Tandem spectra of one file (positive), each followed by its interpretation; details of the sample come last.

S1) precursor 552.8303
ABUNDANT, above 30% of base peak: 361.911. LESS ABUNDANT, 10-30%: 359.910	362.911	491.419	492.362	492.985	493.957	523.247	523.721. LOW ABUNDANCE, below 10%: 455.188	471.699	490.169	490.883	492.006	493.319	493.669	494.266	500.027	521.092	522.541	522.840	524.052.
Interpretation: Reads as inorganic or metal-containing ion. Retention 18.6 min.

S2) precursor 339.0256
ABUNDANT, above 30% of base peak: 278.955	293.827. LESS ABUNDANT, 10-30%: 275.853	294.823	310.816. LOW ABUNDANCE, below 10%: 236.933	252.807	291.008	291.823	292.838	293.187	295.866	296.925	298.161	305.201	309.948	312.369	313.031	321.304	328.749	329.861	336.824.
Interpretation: Reads as inorganic or metal-containing ion. Retention 18.6 min.

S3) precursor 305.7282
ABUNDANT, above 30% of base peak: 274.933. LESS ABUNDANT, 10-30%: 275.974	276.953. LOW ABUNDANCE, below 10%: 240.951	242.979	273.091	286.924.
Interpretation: Reads as inorganic or metal-containing ion. Retention 5.1 min.

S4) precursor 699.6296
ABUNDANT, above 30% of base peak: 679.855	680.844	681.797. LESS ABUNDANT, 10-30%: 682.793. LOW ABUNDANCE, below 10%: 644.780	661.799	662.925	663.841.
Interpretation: Reads as inorganic or metal-containing ion. Retention 5.1 min.

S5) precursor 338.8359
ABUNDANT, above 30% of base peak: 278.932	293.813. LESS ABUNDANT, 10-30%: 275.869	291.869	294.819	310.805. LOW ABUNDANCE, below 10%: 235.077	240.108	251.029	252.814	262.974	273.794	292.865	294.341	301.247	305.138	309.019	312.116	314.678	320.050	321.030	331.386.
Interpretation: Reads as inorganic or metal-containing ion. Retention 19.0 min.

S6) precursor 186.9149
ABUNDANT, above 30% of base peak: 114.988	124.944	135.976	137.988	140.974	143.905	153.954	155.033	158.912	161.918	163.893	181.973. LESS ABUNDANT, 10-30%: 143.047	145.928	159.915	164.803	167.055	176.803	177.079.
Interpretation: Reads as inorganic or metal-containing ion. Retention 19.2 min.

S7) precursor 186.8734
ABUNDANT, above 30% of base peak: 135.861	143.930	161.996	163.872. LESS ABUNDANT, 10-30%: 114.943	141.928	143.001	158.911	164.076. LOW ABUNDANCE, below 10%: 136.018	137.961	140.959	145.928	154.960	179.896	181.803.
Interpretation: Reads as inorganic or metal-containing ion. Retention 19.4 min.

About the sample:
Organism or sample type: Fungi
Acquired on: amaZon X
Preparation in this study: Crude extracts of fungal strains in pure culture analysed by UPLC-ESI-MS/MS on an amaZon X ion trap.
This injection: method: UPLC-ESI-MS/MS, amaZon X; material: crude extract of pure fungal culture; setting: root endosphere isolate
Study: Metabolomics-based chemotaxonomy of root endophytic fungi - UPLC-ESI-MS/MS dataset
